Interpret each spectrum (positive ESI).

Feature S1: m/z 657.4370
x:163.113, i:26.00, ion:C11H15O+; x:219.174, i:17.48, ion:C15H23O+; x:259.174, i:15.04; x:267.123, i:61.57, ion:C14H19O5+; x:268.128, i:15.48; x:323.187, i:100.00, ion:C18H27O5+; x:324.191, i:15.04; x:415.177, i:13.75; x:471.232, i:12.00; x:489.248, i:40.26, ion:C27H37O8+; x:490.245, i:14.70; x:527.302, i:34.35, ion:C31H43O7+; x:545.312, i:73.19, ion:C31H45O8+; x:546.316, i:30.18.
Call: [M+H]+ of C39H60O8; a weak lead is CC(C)(C)c1cc(CCC(=O)OCC(CO)(CO)COC(=O)CCc2cc(C(C)(C)C)c(O)c(C(C)(C)C)c2)cc(C(C)(C)C)c1O or something close to it. Likely class: Benzene and substituted derivatives. RT = 9.7 min.
Chance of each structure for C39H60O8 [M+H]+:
CC(C)(C)c1cc(CCC(=O)OCC(CO)(CO)COC(=O)CCc2cc(C(C)(C)C)c(O)c(C(C)(C)C)c2)cc(C(C)(C)C)c1O 35%
CC(C)(C)c1cc(CCC(=O)OCC(C)(COC(=O)CCc2cc(C(C)(C)C)c(O)c(C(C)(C)C)c2)C(O)O)cc(C(C)(C)C)c1O 4%
something else 61%

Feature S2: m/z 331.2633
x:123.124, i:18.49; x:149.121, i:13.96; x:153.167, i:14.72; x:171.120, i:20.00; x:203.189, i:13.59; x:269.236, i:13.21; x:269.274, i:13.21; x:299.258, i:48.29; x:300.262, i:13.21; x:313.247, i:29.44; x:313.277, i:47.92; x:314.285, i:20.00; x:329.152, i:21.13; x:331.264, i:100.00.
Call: The ion is C22H35O2+. A better scan would help confirm this. Much of the strong signal is not assigned to this ion. RT = 9.9 min

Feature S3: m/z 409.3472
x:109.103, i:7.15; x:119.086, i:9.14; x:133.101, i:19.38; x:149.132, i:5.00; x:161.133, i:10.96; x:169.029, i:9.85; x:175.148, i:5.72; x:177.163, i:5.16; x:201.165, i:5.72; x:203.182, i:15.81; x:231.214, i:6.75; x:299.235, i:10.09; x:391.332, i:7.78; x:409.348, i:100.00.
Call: Ion formula probably C29H45O+. A better scan would help confirm this. RT = 10.0 min

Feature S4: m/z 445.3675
x:81.071, i:10.25; x:149.094, i:17.35; x:151.075, i:15.50, ion:C9H11O2+; x:165.091, i:100.00, ion:C10H13O2+; x:166.093, i:10.64; x:175.118, i:12.09; x:177.092, i:13.27; x:191.105, i:12.35; x:205.124, i:12.48; x:399.325, i:12.74, ion:C27H43O2+ (loss of C2H6O); x:427.357, i:91.85, ion:C29H47O2+ (loss of H2O); x:428.364, i:14.98, ion:C29H48O2+•; x:443.316, i:12.09; x:445.368, i:60.69, ion:precursor.
Call: Ion formula probably C29H49O3+. A better scan would help confirm this. RT = 10.0 min

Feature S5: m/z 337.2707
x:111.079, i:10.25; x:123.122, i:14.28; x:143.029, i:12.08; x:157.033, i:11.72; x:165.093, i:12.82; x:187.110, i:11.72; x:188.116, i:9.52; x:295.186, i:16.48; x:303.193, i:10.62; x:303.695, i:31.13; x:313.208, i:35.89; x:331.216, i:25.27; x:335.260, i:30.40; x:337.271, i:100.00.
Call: Ion formula probably C19H38NaO3+. This ion alone may not settle the call. Much of the strong signal is not assigned to this ion. RT = 10.0 min

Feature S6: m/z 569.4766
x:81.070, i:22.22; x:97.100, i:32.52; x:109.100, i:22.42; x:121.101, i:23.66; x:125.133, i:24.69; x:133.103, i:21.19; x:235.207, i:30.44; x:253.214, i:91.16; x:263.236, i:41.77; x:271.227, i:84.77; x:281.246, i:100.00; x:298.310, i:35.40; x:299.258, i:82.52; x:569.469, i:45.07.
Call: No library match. No confident formula. Low-mass fragments fit 121.101 C9H13+, 81.070 C6H9+. RT = 9.9 min

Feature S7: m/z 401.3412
x:137.060, i:100.00, ion:C8H9O2+; x:138.064, i:9.67; x:151.077, i:5.78; x:163.076, i:6.98, ion:C10H11O2+; x:177.090, i:28.30; x:191.107, i:11.14, ion:C12H15O2+; x:401.340, i:7.28, ion:precursor.
Call: The ion is C27H45O2+. A better scan would help confirm this. RT = 10.0 min.
Chance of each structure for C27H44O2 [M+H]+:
2,8-dimethyl-2-(4,8,12-trimethyltridecyl)chromen-6-ol, Cc1cc(O)cc2c1OC(C)(CCCC(C)CCCC(C)CCCC(C)C)C=C2 17%
CC(=CCCC(C)CCCC1(C)CCc2cc(O)cc(C)c2O1)CCCC(C)C 6%
CC(C)=CCCC(C)CCCC(C)CCCC1(C)CCc2cc(O)cc(C)c2O1 4%
CC(=CCCC1(C)CCc2cc(O)cc(C)c2O1)CCCC(C)CCCC(C)C 4%
something else 69%

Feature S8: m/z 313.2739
x:75.042, i:17.86; x:123.117, i:19.78, ion:C9H15+; x:125.135, i:11.81; x:141.128, i:22.80, ion:C9H17O+; x:221.071, i:9.61; x:234.146, i:9.06; x:245.233, i:15.93; x:253.249, i:10.71; x:263.202, i:10.44; x:263.238, i:14.01, ion:C18H31O+ (loss of CH6O2); x:281.250, i:9.34; x:299.258, i:100.00, ion:C18H35O3+ (loss of CH2); x:300.262, i:26.66; x:313.274, i:20.06, ion:precursor.
Call: Ion formula probably C19H37O3+. RT = 9.9 min.
Chance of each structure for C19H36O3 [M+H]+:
Methyl 10-oxooctadecanoate, CCCCCCCCC(=O)CCCCCCCCC(=O)OC 9%
Methyl 16-oxooctadecanoate, CCC(=O)CCCCCCCCCCCCCCC(=O)OC 5%
something else 86%

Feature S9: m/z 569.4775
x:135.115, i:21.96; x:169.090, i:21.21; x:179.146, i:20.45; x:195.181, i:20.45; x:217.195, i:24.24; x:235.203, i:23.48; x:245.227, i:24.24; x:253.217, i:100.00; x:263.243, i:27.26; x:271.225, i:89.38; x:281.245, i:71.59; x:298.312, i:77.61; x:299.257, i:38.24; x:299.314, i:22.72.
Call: Ion formula probably C34H65O6+. RT = 9.9 min

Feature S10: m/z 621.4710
x:244.940, i:0.72; x:246.920, i:0.79; x:268.237, i:0.88; x:307.226, i:1.35; x:337.235, i:12.87, ion:C18H34NaO4+; x:338.242, i:2.20; x:361.214, i:0.70; x:540.001, i:0.79; x:600.454, i:1.23; x:618.394, i:0.70; x:618.503, i:1.30; x:619.357, i:0.90; x:619.475, i:0.79; x:621.472, i:100.00, ion:precursor.
Call: Ion formula probably C35H66NaO7+. RT = 9.7 min

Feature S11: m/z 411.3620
x:95.085, i:10.57, ion:C7H11+; x:109.102, i:14.31, ion:C8H13+; x:119.085, i:10.52, ion:C9H11+; x:175.148, i:13.10, ion:C13H19+; x:177.165, i:12.94, ion:C13H21+; x:191.179, i:12.62, ion:C14H23+; x:203.180, i:14.78, ion:C15H23+; x:215.179, i:9.63, ion:C16H23+; x:217.196, i:26.34, ion:C16H25+; x:218.195, i:10.21; x:219.174, i:10.21, ion:C15H23O+; x:393.350, i:19.46; x:409.348, i:47.56; x:411.361, i:100.00, ion:precursor.
Call: C29H47O+; most likely C29H46O as [M+H]+. No structure assigned. RT = 9.7 min.
Chance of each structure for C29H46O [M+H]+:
CC1(C)CCC2=C(C1)C1CCC3C4(C)CCC(=O)C(C)(C)C4CCC3(C)C1(C)CC2 22%
C=C(C)C1CCC2(C)CCC3(C)C(CCC4C5(C)CC(=O)C(C)(C)C5CCC43C)C12 5%
something else 73%

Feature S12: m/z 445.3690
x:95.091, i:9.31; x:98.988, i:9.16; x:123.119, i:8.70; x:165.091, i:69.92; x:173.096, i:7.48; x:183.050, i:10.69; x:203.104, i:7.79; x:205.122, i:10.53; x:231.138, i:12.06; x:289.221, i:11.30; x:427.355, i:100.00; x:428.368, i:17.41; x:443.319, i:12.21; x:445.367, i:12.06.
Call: The ion is C29H49O3+. A better scan would help confirm this. RT = 9.8 min

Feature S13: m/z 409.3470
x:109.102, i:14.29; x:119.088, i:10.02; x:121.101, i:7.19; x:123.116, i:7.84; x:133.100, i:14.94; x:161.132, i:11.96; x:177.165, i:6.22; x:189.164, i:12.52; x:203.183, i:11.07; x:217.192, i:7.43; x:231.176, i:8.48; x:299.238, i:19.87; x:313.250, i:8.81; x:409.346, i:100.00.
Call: Ion formula probably C29H45O+. A better scan would help confirm this. RT = 10.0 min

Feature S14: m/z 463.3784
x:83.086, i:6.09, ion:C6H11+; x:149.094, i:7.15; x:163.114, i:5.28; x:165.092, i:48.68, ion:C10H13O2+; x:166.094, i:7.28; x:177.089, i:11.29; x:191.108, i:5.92, ion:C12H15O2+; x:203.143, i:5.03, ion:C14H19O+; x:205.122, i:7.67, ion:C13H17O2+; x:219.138, i:5.83, ion:C14H19O2+; x:231.139, i:13.59, ion:C15H19O2+; x:427.357, i:100.00, ion:C29H47O2+ (loss of 2 H2O); x:428.362, i:26.76; x:445.368, i:8.61, ion:C29H49O3+ (loss of H2O).
Call: [M+H]+ of C29H50O4; a weak lead is Cc1c(C)c2c(c(C)c1O)CCC(C)(CCCC(C)CCCC(C)(O)CCCC(C)(C)O)O2 or something close to it. Likely class: Prenol lipids. RT = 9.8 min.
Chance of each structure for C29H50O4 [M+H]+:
Cc1c(C)c2c(c(C)c1O)CCC(C)(CCCC(C)CCCC(C)(O)CCCC(C)(C)O)O2 37%
CC1=C(C)C(=O)C(CCC(C)(O)CCCC(C)CCCC(C)CCCC(C)(C)O)=C(C)C1=O 10%
Cc1c(C)c2c(c(C)c1O)CCC(C)(CCCC(C)CC(O)CC(C)CCCC(C)(C)O)O2 9%
Cc1c(C)c2c(c(C)c1O)CC(O)C(C)(CCCC(C)CCCC(C)CCCC(C)CO)O2 (in silico) 4%
something else 40%

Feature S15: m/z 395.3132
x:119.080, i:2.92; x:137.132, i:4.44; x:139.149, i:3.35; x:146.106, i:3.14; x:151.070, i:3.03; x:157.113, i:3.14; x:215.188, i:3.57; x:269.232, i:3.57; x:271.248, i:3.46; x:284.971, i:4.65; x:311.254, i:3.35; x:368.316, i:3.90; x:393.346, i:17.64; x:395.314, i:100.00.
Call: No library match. No confident formula. Low-mass fragments fit 137.132 C10H17+. RT = 9.9 min

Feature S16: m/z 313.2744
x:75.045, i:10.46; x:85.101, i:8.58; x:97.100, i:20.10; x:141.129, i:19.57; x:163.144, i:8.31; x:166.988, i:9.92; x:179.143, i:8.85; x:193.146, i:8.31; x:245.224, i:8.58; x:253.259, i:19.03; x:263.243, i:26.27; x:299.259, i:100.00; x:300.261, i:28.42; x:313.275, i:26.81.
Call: Ion formula probably C19H37O3+. A better scan would help confirm this. RT = 9.9 min

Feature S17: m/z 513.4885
x:75.047, i:5.37; x:83.084, i:11.27; x:85.102, i:5.90; x:95.085, i:6.98, ion:C7H11+; x:123.114, i:7.34; x:125.135, i:5.01; x:135.116, i:4.56, ion:C10H15+; x:239.237, i:100.00, ion:C16H31O+; x:240.235, i:13.95; x:257.248, i:56.10, ion:C16H33O2+; x:258.255, i:13.95; x:275.255, i:15.92; x:489.539, i:4.65; x:497.334, i:5.01.
Call: The ion is C32H65O4+. A better scan would help confirm this. RT = 10.0 min

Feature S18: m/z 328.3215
x:81.071, i:1.99; x:83.086, i:2.31, ion:C6H11+; x:109.106, i:2.50; x:219.195, i:1.85; x:225.162, i:2.17; x:265.158, i:2.64; x:267.268, i:2.78, ion:C18H35O+ (loss of C2H7NO); x:302.708, i:1.81; x:306.189, i:3.93; x:310.311, i:11.01, ion:C20H40NO+ (loss of H2O); x:311.294, i:15.41, ion:C20H39O2+ (loss of NH3); x:312.289, i:3.42, ion:C19H38NO2+ (loss of CH4); x:317.689, i:2.13; x:328.321, i:100.00, ion:precursor.
Call: [M+H]+ of C20H41NO2; a weak lead is NAE 18:0, CCCCCCCCCCCCCCCCCC(=O)NCCO or something close to it. RT = 9.7 min.
Chance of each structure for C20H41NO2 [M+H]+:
NAE 18:0, CCCCCCCCCCCCCCCCCC(=O)NCCO 58%
something else 42%

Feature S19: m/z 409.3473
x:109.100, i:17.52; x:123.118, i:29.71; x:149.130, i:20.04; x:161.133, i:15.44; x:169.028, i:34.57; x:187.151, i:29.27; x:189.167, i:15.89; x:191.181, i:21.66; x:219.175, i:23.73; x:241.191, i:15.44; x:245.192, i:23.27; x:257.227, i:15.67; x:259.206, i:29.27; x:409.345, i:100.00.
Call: Ion formula probably C29H45O+. A better scan would help confirm this. RT = 9.7 min

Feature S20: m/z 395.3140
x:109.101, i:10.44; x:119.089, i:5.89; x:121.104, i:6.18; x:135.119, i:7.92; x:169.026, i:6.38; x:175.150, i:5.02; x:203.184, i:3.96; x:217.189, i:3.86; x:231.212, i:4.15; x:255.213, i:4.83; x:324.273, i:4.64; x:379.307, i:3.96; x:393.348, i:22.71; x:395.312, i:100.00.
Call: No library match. No confident formula. Low-mass fragments fit 109.101 C8H13+. RT = 9.8 min

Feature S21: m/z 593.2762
x:117.091, i:4.70, ion:C6H13O2+; x:233.178, i:3.60, ion:C15H23NO+•; x:298.306, i:7.20; x:405.205, i:3.30, ion:C26H29O4+; x:445.202, i:5.55; x:446.206, i:3.54, ion:C26H28N3O4+; x:447.215, i:6.29, ion:C26H29N3O4+•; x:460.224, i:6.29, ion:C27H30N3O4+; x:461.239, i:8.91; x:505.214, i:6.59, ion:C32H29N2O4+ (loss of C3H8N2O); x:533.256, i:20.69, ion:C33H33N4O3+ (loss of C2H4O2); x:534.267, i:7.45; x:591.460, i:18.80; x:593.277, i:100.00, ion:precursor.
Call: Ion formula probably C35H37N4O5+. A better scan would help confirm this. RT = 9.9 min

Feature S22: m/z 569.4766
x:83.086, i:14.65, ion:C6H11+; x:121.100, i:14.76; x:135.116, i:26.03, ion:C10H15+; x:217.194, i:21.11, ion:C16H25+; x:235.206, i:23.36, ion:C16H27O+; x:245.231, i:15.37; x:253.216, i:78.47, ion:C16H29O2+; x:263.236, i:30.54, ion:C18H31O+; x:271.227, i:100.00, ion:C16H31O3+; x:272.229, i:33.72; x:281.249, i:84.23, ion:C18H33O2+; x:282.244, i:14.44; x:298.312, i:15.37; x:299.257, i:50.29.
Call: Ion formula probably C34H65O6+. RT = 9.9 min

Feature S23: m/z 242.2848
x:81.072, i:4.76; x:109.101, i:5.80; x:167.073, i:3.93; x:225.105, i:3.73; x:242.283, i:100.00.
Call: Ion formula probably C16H36N+. RT = 9.7 min

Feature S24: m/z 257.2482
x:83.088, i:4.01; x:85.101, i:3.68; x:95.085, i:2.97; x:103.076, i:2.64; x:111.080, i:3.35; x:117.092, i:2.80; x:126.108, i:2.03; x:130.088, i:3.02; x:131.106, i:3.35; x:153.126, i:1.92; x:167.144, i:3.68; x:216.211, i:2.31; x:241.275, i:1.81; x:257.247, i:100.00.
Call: Ion formula probably C16H33O2+. RT = 10.0 min

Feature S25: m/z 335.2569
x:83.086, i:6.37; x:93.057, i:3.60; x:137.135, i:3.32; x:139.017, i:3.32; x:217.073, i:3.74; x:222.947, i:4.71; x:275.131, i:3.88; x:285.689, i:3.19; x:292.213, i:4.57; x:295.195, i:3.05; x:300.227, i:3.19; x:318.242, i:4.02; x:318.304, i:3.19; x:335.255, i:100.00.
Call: Ion formula probably C19H36NaO3+. This ion alone may not settle the call. RT = 9.9 min

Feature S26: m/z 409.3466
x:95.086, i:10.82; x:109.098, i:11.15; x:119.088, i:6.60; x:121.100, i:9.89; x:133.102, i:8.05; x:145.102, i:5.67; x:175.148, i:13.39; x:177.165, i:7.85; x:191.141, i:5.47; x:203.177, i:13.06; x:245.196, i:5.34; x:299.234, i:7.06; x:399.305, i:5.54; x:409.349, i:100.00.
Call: The ion is C29H45O+. RT = 9.9 min

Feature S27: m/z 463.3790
x:165.091, i:51.90, ion:C10H13O2+; x:166.092, i:6.62; x:169.024, i:4.87; x:177.088, i:10.29; x:191.108, i:4.05, ion:C12H15O2+; x:205.121, i:7.93; x:427.358, i:100.00, ion:C29H47O2+ (loss of 2 H2O); x:428.366, i:23.27, ion:C29H48O2+•; x:429.358, i:4.43; x:445.368, i:10.02, ion:C29H49O3+ (loss of H2O).
Call: [M+H]+ of C29H50O4; a weak lead is Cc1c(C)c2c(c(C)c1O)CCC(C)(CCCC(C)CCCC(C)(O)CCCC(C)(C)O)O2 or something close to it. RT = 9.8 min.
Chance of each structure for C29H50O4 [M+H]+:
Cc1c(C)c2c(c(C)c1O)CCC(C)(CCCC(C)CCCC(C)(O)CCCC(C)(C)O)O2 37%
CC1=C(C)C(=O)C(CCC(C)(O)CCCC(C)CCCC(C)CCCC(C)(C)O)=C(C)C1=O 10%
Cc1c(C)c2c(c(C)c1O)CCC(C)(CCCC(C)CC(O)CC(C)CCCC(C)(C)O)O2 9%
Cc1c(C)c2c(c(C)c1O)CC(O)C(C)(CCCC(C)CCCC(C)CCCC(C)CO)O2 (in silico) 4%
something else 40%

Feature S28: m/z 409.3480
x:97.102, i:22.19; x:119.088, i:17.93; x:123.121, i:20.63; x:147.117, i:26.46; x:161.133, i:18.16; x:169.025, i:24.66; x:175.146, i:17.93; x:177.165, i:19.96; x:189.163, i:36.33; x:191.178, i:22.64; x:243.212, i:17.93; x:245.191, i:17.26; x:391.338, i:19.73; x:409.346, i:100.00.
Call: Ion formula probably C29H45O+. A better scan would help confirm this. RT = 9.7 min

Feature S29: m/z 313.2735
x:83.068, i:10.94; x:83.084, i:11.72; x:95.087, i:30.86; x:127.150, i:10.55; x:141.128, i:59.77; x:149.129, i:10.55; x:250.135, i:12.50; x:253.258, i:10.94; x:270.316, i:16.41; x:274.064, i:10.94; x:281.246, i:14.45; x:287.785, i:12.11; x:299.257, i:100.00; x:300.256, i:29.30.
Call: C19H37O3+; most likely C19H36O3 as [M+H]+. No structure assigned. RT = 9.9 min

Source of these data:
Sample origin: Mus musculus
Acquired on: maXis
Sample: treatment: poly I:C, no Streptococcus; material: cecum
Study: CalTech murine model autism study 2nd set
